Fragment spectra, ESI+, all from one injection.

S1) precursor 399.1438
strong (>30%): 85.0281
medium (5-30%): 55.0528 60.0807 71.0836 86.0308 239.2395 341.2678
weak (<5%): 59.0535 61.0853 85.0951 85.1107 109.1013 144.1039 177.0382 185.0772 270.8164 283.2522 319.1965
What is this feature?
By mass alone: 85.0281 C4H5O2+, 60.0807 C3H10N+. Possible markers: 85.0281 (the acylcarnitine marker). Formula: undetermined. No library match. RT = 1800 s

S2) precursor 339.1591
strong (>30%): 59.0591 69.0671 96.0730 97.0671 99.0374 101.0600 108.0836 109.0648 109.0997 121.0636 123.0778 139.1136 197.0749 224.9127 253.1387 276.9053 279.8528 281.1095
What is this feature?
By mass alone: 109.0648 C7H9O+, 101.0600 C5H9O2+. Formula: undetermined. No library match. RT = 1788 s

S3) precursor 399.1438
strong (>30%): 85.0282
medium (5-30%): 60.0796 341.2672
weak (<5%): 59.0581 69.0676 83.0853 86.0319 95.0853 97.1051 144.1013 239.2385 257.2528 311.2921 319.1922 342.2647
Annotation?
By mass alone: 85.0282 C4H5O2+, 60.0796 C3H10N+. Possible markers: 85.0282 (the acylcarnitine marker). Formula: undetermined. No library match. RT = 1790 s

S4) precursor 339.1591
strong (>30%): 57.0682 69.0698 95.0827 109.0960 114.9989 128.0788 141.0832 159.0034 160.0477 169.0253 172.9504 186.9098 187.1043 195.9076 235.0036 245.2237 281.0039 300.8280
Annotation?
Ion formula probably C21H23O4+. Much of the strong signal is not assigned to this ion. RT = 1781 s

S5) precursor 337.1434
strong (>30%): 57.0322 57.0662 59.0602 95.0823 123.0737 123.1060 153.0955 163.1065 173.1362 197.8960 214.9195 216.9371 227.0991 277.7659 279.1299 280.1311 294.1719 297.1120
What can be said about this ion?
By mass alone: 163.1065 C6H15N2O3+, 59.0602 C2H7N2+. Formula: undetermined. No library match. RT = 1789 s

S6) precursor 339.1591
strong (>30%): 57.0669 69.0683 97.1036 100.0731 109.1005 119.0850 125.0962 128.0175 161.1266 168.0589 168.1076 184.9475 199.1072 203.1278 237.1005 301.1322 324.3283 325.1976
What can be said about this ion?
By mass alone: 125.0962 C8H13O+, 119.0850 C9H11+, 109.1005 C8H13+. Formula: undetermined. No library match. RT = 1791 s

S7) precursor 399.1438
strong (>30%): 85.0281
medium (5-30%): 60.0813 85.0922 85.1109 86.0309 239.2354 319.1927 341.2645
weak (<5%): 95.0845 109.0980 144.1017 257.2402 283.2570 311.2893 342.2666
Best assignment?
By mass alone: 85.0281 C4H5O2+, 60.0813 C3H10N+. Possible markers: 85.0281 (the acylcarnitine marker). Formula: undetermined. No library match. RT = 1786 s

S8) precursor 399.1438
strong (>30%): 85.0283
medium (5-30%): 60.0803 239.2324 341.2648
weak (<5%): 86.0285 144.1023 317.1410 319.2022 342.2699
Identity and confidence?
By mass alone: 85.0283 C4H5O2+, 60.0803 C3H10N+. Possible markers: 85.0283 (the acylcarnitine marker). Formula: undetermined. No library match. RT = 1793 s

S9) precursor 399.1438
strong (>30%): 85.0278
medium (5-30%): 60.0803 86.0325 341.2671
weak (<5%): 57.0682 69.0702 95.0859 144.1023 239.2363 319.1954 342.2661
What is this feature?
By mass alone: 85.0278 C4H5O2+, 60.0803 C3H10N+. Possible markers: 85.0278 (the acylcarnitine marker). Formula: undetermined. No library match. RT = 1779 s

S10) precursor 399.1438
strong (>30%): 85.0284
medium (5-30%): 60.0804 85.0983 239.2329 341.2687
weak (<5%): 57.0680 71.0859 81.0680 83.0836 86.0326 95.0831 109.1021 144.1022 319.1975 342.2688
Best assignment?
By mass alone: 85.0284 C4H5O2+, 60.0804 C3H10N+. Possible markers: 85.0284 (the acylcarnitine marker). Formula: undetermined. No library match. RT = 1782 s

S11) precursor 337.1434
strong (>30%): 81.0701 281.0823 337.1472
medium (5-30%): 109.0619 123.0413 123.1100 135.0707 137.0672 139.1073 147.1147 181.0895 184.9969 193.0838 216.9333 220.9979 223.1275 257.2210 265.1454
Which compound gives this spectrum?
By mass alone: 81.0701 C6H9+. Formula: undetermined. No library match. RT = 1782 s

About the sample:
Species: Homo sapiens
MS platform: 6520 Quadrupole Time-of-Flight LC/MS
Study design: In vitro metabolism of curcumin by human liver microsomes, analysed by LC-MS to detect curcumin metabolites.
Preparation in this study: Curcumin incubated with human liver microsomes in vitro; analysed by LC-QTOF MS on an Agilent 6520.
Treatment: curcumin
Setting: in vitro incubation
Material: human liver microsomes
Study: curcumin metabolite by human liver microsomes in vitro
